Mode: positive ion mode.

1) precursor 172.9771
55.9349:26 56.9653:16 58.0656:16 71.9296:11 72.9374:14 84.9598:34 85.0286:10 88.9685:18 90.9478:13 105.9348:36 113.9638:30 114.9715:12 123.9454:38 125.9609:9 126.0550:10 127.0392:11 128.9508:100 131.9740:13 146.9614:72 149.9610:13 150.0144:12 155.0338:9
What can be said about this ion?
Likely inorganic or metal-containing ion. RT 22 s.

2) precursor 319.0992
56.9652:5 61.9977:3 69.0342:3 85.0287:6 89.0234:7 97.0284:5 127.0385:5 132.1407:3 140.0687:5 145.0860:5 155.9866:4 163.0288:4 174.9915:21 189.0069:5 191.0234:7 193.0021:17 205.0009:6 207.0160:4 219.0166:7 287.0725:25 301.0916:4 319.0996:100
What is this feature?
Neutral losses: CH4O to 287.0725. Best ion formula, uncertain: C11H20NaO9+. A better scan would help confirm this. RT 23 s.

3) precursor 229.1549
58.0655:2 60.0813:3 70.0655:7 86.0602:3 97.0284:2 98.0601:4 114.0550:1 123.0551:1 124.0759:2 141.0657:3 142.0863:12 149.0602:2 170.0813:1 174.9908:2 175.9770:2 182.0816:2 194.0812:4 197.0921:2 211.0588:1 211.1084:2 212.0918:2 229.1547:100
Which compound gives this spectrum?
Assigned ions: 142.0863 C7H12NO2+, 141.0657 C6H9N2O2+, 98.0601 C5H8NO+, 86.0602 C4H8NO+, 70.0655 C4H8N+, 60.0813 C3H10N+. [M]+ of C11H21N2O3, probably Tmap, CC(C(=O)N1CCCC1C(=O)[O-])[N+](C)(C)C. RT 23 s.
Chance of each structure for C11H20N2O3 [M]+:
  Tmap, CC(C(=O)N1CCCC1C(=O)[O-])[N+](C)(C)C 75%
  something else 25%

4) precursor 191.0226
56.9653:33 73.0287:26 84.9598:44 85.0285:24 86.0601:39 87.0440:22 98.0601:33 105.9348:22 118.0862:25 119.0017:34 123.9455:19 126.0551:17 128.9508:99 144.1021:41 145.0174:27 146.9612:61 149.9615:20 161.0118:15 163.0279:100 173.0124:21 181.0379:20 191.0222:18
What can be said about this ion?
Reads as calcium adduct ion (CaC5H11O5+). RT 23 s.

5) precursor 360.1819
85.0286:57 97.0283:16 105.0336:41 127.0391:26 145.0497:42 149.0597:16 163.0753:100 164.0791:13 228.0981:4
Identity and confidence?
Tentatively Di(propylene glycol) dibenzoate, CC(COCC(C)OC(=O)c1ccccc1)OC(=O)c1ccccc1 or a related isomer (C20H22O5, [M+NH4]+). A better scan would help confirm this. RT 24 s.
Chance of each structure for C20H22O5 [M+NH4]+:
  Di(propylene glycol) dibenzoate, CC(COCC(C)OC(=O)c1ccccc1)OC(=O)c1ccccc1 26%
  2-(2-benzoyloxypropoxy)propyl benzoate, CC(COC(=O)c1ccccc1)OCC(C)OC(=O)c1ccccc1 13%
  2-(1-benzoyloxypropan-2-yloxy)propyl benzoate, CC(COC(=O)c1ccccc1)OC(C)COC(=O)c1ccccc1 7%
  3-(3-benzoyloxypropoxy)propyl benzoate, O=C(OCCCOCCCOC(=O)c1ccccc1)c1ccccc1 4%
  something else 50%

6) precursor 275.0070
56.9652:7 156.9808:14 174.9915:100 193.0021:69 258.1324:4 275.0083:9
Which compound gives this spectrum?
Likely metal adduct ion. RT 24 s.

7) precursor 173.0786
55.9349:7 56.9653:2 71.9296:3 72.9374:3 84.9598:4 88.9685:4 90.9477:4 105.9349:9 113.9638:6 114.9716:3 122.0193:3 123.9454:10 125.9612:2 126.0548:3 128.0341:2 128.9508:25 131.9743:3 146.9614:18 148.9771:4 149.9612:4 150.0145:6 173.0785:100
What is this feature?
Best ion formula, uncertain: C6H14NaO4+. A better scan would help confirm this. RT 24 s.

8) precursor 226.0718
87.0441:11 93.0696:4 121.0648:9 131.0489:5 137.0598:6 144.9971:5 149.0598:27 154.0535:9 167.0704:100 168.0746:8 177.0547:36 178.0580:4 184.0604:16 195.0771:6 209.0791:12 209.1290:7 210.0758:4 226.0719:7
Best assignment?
Neutral losses: C2H2O to 184.0604. Best ion formula, uncertain: C10H12NO5+. A better scan would help confirm this. RT 24 s.

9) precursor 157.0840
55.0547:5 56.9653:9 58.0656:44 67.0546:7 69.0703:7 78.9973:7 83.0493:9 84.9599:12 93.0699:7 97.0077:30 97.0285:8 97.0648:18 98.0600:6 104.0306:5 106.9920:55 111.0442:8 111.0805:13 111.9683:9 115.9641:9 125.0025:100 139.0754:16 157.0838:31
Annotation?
Best ion formula, uncertain: C6H14NaO3+. A better scan would help confirm this. Some main peaks are unassigned, so the spectrum may be mixed. RT 25 s.

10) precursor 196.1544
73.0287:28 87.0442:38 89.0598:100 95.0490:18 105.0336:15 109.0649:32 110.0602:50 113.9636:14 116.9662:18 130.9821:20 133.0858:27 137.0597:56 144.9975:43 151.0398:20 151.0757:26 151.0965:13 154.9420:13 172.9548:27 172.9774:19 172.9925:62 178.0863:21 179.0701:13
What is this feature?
Neutral losses: C2H7N to 151.0965. Main product ions: 89.0598 C4H9O2+, 87.0442 C4H7O2+. Best ion formula, uncertain: C8H22NO4+. RT 25 s.

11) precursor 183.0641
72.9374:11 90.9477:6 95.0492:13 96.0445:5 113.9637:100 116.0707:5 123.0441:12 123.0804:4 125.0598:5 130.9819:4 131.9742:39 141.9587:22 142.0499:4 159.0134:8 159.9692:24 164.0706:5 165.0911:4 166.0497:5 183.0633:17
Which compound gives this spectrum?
Neutral losses: C2H4O2 to 123.0441. Best ion formula, uncertain: C9H11O4+. A better scan would help confirm this. Some main peaks are unassigned, so the spectrum may be mixed. RT 26 s.

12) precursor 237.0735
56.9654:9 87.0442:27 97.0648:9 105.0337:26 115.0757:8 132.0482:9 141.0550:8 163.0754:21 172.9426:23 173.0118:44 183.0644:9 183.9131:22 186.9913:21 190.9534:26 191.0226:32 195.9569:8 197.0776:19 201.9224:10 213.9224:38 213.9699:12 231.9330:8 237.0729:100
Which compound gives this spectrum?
Best ion formula, uncertain: C10H14NaO5+. Another ion of the same compound would help confirm this. RT 26 s.

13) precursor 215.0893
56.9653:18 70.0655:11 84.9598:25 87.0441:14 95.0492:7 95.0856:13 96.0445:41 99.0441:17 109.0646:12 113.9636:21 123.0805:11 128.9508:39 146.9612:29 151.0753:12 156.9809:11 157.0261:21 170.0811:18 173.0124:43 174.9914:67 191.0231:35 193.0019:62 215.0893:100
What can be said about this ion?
Fragments with one fitting formula: 87.0441 C4H7O2+, 70.0655 C4H8N+. Commonly read as 70.0655 (proline immonium), though other structures fit. Formula: undetermined. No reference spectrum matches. RT 26 s.

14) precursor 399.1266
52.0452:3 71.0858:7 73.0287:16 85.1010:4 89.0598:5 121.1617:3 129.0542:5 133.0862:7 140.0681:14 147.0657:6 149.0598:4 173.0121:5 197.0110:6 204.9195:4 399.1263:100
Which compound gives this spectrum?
Assigned ions: 147.0657 C6H11O4+, 133.0862 C6H13O3+, 129.0542 C6H9O3+, 89.0598 C4H9O2+, 73.0287 C3H5O2+, 71.0858 C5H11+. Best ion formula, uncertain: C16H24NaO10+. RT 27 s.

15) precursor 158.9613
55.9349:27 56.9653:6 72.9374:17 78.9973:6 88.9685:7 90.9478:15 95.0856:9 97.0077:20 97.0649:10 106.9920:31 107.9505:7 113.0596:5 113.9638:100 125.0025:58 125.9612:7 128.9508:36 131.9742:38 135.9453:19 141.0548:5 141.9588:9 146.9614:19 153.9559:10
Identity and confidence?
Likely inorganic or metal-containing ion. RT 27 s.

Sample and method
Source: Homo sapiens
Instrument: Q Exactive
This injection: time: day 5; material: arm skin swab; extract: ethanol-water (9:1); method: C18 reverse phase, positive ESI, Q Exactive
Keywords: SEED, untargeted metabolomics, fecal
